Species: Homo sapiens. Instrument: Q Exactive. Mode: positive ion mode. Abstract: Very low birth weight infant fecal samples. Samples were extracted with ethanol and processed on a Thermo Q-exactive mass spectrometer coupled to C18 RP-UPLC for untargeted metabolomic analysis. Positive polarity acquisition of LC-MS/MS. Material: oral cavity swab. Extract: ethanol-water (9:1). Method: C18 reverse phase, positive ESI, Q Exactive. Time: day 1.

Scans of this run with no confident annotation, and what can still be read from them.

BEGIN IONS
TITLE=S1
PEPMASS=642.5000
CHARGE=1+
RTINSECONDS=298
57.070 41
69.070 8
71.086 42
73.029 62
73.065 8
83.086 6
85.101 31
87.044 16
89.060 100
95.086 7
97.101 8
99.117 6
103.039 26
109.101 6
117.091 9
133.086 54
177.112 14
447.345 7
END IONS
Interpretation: Low-mass fragments fit 103.039 C4H7O3+, 97.101 C7H13+, 89.060 C4H9O2+, 87.044 C4H7O2+, 85.101 C6H13+, 73.029 C3H5O2+, 71.086 C5H11+, 57.070 C4H9+. Often a marker: 89.060 (polyethylene glycol unit); isomers are possible.

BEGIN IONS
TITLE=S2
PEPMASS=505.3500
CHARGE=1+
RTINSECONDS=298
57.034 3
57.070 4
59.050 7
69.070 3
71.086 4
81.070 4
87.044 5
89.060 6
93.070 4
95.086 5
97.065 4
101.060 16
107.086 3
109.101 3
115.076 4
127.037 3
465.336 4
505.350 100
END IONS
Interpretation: Tentative composition C30H49O6+. This scan alone may not settle the call.

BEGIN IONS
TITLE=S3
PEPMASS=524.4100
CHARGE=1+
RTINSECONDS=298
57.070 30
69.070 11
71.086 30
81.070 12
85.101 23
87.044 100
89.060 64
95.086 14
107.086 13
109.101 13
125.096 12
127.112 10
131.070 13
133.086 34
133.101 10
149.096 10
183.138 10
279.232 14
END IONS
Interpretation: Low-mass fragments fit 109.101 C8H13+, 107.086 C8H11+, 95.086 C7H11+, 89.060 C4H9O2+, 87.044 C4H7O2+, 85.101 C6H13+, 71.086 C5H11+, 57.070 C4H9+. Often a marker: 89.060 (polyethylene glycol unit); isomers are possible.

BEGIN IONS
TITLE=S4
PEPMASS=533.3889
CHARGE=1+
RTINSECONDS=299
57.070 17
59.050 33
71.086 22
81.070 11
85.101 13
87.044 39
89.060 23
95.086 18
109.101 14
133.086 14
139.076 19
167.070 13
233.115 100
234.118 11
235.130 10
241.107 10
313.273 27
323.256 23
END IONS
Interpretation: Low-mass fragments fit 109.101 C8H13+, 95.086 C7H11+, 89.060 C4H9O2+, 87.044 C4H7O2+, 85.101 C6H13+, 71.086 C5H11+, 59.050 C3H7O+, 57.070 C4H9+. Often a marker: 89.060 (polyethylene glycol unit); isomers are possible.

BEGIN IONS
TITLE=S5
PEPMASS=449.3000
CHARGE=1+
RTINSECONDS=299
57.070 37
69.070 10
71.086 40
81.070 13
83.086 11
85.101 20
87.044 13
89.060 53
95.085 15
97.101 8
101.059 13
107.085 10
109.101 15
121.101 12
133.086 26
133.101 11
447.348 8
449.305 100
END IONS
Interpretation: Tentative composition C28H42NaO3+. This scan alone may not settle the call.

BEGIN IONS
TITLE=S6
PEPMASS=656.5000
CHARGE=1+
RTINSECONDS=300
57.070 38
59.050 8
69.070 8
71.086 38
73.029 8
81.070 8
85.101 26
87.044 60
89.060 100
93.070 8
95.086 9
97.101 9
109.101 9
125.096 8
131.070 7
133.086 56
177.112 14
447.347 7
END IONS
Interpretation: Low-mass fragments fit 109.101 C8H13+, 97.101 C7H13+, 95.086 C7H11+, 89.060 C4H9O2+, 87.044 C4H7O2+, 85.101 C6H13+, 71.086 C5H11+, 57.070 C4H9+. Often a marker: 89.060 (polyethylene glycol unit); isomers are possible.

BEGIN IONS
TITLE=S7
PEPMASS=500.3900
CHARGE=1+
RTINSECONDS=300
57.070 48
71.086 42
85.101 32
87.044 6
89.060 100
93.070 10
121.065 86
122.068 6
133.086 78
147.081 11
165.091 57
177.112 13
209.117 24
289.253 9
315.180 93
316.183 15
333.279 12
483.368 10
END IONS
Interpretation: [M+NH4]+ of C28H50O6; a weak lead is CCCCCCCCCCCCc1ccc(OCCOCCOCCOCCOCCO)cc1 or something close to it. Likely class: Benzene and substituted derivatives.
Chance of each structure for C28H50O6 [M+NH4]+: 0.17 CCCCCCCCCCCCc1ccc(OCCOCCOCCOCCOCCO)cc1; 0.05 CCCCCCCCCC(C)(C)c1ccc(OCCOCCOCCOCCOCCO)cc1 (in silico); 0.78 other

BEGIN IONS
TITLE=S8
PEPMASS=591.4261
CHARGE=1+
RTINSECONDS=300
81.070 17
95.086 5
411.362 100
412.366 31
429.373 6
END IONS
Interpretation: Losses from the precursor: C6H12O6 to 411.362. [M+H]+ of C35H58O7; a weak lead is CCC(CCC(C)C1CCC2C3C(=O)C=C4CC(OC5OC(CO)C(O)C(O)C5O)CCC4(C)C3CCC12C)C(C)C or something close to it. Likely class: Steroids and steroid derivatives.
Chance of each structure for C35H58O7 [M+H]+: 0.67 CCC(CCC(C)C1CCC2C3C(=O)C=C4CC(OC5OC(CO)C(O)C(O)C5O)CCC4(C)C3CCC12C)C(C)C; 0.33 other

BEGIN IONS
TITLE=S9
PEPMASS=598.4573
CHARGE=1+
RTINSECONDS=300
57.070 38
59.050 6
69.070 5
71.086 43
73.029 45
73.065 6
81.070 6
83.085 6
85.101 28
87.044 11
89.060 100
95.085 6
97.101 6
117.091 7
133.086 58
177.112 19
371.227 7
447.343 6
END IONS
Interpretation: Low-mass fragments fit 95.085 C7H11+, 89.060 C4H9O2+, 87.044 C4H7O2+, 85.101 C6H13+, 73.029 C3H5O2+, 71.086 C5H11+, 59.050 C3H7O+, 57.070 C4H9+. Often a marker: 89.060 (polyethylene glycol unit); isomers are possible.

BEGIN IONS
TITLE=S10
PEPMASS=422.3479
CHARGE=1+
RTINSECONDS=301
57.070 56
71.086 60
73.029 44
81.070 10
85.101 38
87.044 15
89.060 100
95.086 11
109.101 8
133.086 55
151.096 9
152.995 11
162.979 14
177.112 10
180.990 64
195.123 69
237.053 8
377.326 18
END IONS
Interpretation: Losses from the precursor: CH3NO to 377.326. C22H48NO6+; most likely C22H44O6 as [M+NH4]+. No structure assigned. This scan alone may not settle the call.

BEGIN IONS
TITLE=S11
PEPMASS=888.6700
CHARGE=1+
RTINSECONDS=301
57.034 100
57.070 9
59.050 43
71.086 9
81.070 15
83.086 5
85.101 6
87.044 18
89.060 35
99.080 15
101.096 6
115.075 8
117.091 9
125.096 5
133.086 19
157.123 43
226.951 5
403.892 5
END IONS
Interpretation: Low-mass fragments fit 89.060 C4H9O2+, 87.044 C4H7O2+, 85.101 C6H13+, 81.070 C6H9+, 71.086 C5H11+, 59.050 C3H7O+, 57.070 C4H9+, 57.034 C3H5O+. Often a marker: 89.060 (polyethylene glycol unit); isomers are possible.

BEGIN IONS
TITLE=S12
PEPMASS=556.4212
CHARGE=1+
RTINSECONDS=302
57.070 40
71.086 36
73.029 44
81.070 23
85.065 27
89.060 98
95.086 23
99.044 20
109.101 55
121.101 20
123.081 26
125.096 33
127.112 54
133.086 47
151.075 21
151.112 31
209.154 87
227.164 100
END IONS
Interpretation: C31H58NO7+; most likely C31H54O7 as [M+NH4]+. No structure assigned.

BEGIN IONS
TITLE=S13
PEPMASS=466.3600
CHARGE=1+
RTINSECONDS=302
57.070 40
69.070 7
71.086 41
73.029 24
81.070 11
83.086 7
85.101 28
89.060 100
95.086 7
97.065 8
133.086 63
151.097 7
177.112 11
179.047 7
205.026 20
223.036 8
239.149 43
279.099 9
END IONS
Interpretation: Low-mass fragments fit 95.086 C7H11+, 89.060 C4H9O2+, 85.101 C6H13+, 81.070 C6H9+, 73.029 C3H5O2+, 71.086 C5H11+, 69.070 C5H9+, 57.070 C4H9+. Often a marker: 89.060 (polyethylene glycol unit); isomers are possible.

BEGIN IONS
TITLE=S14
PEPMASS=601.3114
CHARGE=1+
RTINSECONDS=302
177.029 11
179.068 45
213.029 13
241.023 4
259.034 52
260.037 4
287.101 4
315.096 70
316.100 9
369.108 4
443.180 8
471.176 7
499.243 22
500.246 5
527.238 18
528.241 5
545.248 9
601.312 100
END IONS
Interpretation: Losses from the precursor: C4H8 to 545.248. C28H51NaO10P+; most likely C28H51O10P as [M+Na]+. No structure assigned.

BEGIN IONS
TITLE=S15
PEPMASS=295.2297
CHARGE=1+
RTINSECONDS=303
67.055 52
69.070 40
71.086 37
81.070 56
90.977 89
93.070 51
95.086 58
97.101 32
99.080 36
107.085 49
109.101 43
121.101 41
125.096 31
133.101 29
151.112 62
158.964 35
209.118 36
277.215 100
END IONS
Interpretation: Low-mass fragments fit 95.086 C7H11+, 93.070 C7H9+, 81.070 C6H9+, 71.086 C5H11+, 69.070 C5H9+, 67.055 C5H7+.
